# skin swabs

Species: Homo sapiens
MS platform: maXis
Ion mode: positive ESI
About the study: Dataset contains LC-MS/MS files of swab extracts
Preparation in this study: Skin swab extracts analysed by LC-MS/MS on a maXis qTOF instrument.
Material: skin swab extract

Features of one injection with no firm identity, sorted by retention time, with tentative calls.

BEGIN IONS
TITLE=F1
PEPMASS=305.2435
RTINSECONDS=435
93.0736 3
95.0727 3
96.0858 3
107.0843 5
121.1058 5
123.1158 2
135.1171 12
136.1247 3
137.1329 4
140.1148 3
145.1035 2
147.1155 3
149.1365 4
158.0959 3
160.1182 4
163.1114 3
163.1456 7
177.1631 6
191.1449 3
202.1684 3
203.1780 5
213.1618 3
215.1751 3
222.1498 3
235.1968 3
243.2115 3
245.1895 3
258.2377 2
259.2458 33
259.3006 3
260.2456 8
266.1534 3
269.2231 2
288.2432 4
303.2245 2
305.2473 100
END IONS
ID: Ion formula C20H33O2+; adduct and structure open. This scan alone may not settle the call.

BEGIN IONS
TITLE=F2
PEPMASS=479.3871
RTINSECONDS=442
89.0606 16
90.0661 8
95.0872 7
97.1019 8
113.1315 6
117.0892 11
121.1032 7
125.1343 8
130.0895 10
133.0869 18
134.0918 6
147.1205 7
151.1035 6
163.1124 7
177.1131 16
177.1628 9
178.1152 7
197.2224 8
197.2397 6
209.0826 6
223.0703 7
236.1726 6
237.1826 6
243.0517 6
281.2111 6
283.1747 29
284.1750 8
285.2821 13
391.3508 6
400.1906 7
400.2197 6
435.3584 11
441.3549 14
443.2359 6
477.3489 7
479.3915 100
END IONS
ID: Small ions: 113.1315 C8H17+, 97.1019 C7H13+, 95.0872 C7H11+, 89.0606 C4H9O2+. Possible markers: 89.0606 (polyethylene glycol unit).

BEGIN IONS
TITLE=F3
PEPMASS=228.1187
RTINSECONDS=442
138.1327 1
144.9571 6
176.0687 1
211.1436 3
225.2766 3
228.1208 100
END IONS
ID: Tentative composition C9H19NNaO4+. This ion alone may not settle the call.

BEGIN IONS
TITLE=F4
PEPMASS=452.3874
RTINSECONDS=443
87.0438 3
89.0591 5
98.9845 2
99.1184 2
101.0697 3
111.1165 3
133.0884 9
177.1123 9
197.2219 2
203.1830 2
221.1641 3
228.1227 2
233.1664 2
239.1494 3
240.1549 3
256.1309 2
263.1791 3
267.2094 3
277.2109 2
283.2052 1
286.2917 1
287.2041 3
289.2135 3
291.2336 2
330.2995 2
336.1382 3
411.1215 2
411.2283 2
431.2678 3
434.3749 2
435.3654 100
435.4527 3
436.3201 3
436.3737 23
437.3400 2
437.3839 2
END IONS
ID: C24H54NO6+; most likely C24H50O6 as [M+NH4]+. No structure assigned. (p = 0.78).
Peak formulas, by exact mass: m/z 435.3654 C24H51O6+
Structure candidates for C24H50O6 [M+NH4]+, most likely first: CCCCCCCCCCCCCCOCCOCCOCCOCCOCCO, p=52% | none of these, p=48%

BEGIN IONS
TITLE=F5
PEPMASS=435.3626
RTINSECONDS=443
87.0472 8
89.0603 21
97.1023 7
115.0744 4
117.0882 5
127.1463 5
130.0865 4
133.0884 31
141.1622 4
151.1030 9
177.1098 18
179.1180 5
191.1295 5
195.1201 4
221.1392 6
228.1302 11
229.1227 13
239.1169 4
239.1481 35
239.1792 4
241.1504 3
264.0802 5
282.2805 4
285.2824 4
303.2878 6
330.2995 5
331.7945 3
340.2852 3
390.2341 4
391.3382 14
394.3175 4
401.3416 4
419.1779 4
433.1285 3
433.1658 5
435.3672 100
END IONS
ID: Ion formula C24H51O6+; adduct and structure open. This scan alone may not settle the call.

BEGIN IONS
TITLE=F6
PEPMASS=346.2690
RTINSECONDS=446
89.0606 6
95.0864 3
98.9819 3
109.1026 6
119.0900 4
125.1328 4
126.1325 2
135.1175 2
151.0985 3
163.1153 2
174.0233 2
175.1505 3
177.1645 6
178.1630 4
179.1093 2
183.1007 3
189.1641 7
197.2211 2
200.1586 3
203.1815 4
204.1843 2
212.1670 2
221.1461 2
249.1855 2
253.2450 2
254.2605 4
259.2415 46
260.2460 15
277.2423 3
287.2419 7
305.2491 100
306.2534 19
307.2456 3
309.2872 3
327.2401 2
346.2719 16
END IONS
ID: Tentative composition C22H36NO2+. (p = 0.70).
Peak formulas, by exact mass: m/z 109.1026 C8H13+ | m/z 125.1328 C9H17+ | m/z 177.1645 C13H21+ | m/z 189.1641 C14H21+ | m/z 203.1815 C15H23+ | m/z 259.2415 C19H31+ | m/z 305.2491 C20H33O2+ | m/z 346.2719 C22H36NO2+ (precursor)

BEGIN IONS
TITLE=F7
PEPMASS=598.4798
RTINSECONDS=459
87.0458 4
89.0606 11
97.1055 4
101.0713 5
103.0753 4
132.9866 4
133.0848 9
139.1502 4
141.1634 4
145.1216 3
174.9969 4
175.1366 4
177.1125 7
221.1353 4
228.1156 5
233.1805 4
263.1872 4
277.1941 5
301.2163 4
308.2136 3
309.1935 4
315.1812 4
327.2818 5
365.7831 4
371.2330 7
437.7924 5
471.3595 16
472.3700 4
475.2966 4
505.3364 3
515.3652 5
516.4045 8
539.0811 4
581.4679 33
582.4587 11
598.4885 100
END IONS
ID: Small ions: 141.1634 C10H21+, 101.0713 C4H9N2O+, 89.0606 C4H9O2+, 87.0458 C4H7O2+. Possible markers: 89.0606 (polyethylene glycol unit).

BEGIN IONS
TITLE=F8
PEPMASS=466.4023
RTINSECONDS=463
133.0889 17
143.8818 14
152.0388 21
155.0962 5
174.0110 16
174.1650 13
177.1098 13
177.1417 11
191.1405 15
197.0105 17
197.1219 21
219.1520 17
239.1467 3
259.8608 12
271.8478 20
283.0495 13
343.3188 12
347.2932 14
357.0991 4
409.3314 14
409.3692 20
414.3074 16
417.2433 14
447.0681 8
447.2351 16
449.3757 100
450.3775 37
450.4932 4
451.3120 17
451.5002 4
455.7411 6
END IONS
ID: Neutral losses: NH3 to 449.3757. Ranked ion formulas (unconfirmed): C27H52N3O3+ (score 0.32, explains 59%).

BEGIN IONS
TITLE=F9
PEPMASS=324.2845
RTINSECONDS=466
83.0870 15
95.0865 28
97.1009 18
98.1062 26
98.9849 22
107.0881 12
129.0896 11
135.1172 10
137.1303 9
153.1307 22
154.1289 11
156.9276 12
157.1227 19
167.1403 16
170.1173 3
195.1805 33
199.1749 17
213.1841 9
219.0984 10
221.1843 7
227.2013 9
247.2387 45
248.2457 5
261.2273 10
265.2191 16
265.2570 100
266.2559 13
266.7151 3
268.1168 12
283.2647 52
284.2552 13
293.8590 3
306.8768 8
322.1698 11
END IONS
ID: Small ions: 97.1009 C7H13+, 95.0865 C7H11+, 83.0870 C6H11+.

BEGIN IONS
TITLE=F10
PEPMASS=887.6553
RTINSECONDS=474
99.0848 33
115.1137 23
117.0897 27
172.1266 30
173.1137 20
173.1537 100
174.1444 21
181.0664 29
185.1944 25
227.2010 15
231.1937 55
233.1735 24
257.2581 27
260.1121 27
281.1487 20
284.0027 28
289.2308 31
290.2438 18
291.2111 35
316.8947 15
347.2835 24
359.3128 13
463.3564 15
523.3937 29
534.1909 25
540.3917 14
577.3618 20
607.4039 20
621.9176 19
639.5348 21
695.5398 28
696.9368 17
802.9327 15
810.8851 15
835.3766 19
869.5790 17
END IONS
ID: Tentative composition C46H95O15+. This scan alone may not settle the call.

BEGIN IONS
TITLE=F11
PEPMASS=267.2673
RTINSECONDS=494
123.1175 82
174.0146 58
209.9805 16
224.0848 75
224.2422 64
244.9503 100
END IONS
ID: Ion formula C18H35O+; adduct and structure open. This scan alone may not settle the call. Some main peaks are unassigned, so the spectrum may be mixed.

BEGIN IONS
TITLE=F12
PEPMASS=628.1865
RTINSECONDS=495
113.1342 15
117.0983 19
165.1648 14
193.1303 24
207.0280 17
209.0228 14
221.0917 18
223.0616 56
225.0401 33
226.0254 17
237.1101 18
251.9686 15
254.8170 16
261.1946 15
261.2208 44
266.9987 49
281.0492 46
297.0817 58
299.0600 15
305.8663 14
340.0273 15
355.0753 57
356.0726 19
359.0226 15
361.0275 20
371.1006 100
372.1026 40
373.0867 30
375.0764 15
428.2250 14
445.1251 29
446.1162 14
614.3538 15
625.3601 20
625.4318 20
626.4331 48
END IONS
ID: Small ions: 165.1648 C12H21+, 113.1342 C8H17+.

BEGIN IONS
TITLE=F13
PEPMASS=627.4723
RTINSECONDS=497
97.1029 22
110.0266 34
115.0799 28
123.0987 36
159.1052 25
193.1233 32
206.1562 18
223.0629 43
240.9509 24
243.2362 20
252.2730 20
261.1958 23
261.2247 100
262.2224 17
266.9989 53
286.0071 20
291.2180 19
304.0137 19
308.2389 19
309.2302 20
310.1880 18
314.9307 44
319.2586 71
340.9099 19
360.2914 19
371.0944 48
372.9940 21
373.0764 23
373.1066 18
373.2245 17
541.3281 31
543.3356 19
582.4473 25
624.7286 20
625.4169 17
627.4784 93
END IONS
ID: Neutral losses: CH3NO to 582.4473. Small ions: 97.1029 C7H13+.

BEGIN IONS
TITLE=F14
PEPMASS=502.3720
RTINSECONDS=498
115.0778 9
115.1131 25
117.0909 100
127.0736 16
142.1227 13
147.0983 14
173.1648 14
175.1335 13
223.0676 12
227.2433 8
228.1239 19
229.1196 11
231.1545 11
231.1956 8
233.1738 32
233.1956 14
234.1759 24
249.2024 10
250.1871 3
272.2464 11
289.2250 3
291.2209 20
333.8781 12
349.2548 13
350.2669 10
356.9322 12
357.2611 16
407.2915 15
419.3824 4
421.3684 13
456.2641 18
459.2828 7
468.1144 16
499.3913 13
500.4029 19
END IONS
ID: Tentative composition C27H52NO7+. (p = 0.53).
Peak formulas, by exact mass: m/z 115.1131 C7H15O+ | m/z 117.0909 C6H13O2+ | m/z 127.0736 C7H11O2+ | m/z 142.1227 C8H16NO+ | m/z 175.1335 C9H19O3+ | m/z 228.1239 C11H18NO4+ | m/z 229.1196 C15H17O2+ | m/z 231.1956 C13H27O3+ | m/z 233.1738 C12H25O4+ | m/z 349.2548 C18H37O6+ | m/z 357.2611 C20H37O5+

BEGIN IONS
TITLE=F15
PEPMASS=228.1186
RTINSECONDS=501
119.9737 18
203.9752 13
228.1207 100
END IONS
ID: Ion formula C9H19NNaO4+; adduct and structure open. This ion alone may not settle the call.

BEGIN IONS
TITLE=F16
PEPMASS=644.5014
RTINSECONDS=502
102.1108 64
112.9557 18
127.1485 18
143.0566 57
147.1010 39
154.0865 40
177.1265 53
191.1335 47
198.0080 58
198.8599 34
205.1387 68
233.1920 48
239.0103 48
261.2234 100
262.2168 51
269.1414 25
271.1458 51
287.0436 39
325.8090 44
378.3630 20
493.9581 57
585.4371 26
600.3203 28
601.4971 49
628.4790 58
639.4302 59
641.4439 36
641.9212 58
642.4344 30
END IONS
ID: Neutral losses: HNCO to 601.4971. Small ions: 127.1485 C9H19+.
